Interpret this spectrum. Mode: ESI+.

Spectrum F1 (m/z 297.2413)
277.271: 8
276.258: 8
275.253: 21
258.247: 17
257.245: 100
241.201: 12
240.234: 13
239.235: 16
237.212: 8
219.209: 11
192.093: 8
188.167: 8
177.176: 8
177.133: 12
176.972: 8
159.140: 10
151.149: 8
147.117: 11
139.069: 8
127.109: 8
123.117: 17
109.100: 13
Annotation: Ion formula probably C18H33O3+. Estimated probability 0.66. tR 4.9 min.
Peak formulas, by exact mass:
  m/z 239.235 C16H31O+
  m/z 219.209 C16H27+
  m/z 147.117 C11H15+
  m/z 127.109 C8H15O+
  m/z 123.117 C9H15+
  m/z 109.100 C8H13+

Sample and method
Sample origin: Homo sapiens
MS platform: maXis
Preparation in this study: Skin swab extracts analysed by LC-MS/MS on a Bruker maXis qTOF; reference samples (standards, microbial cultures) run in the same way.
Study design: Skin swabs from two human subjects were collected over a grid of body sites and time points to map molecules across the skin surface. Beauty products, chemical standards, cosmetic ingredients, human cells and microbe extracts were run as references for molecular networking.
Run details: material: skin swab
Study: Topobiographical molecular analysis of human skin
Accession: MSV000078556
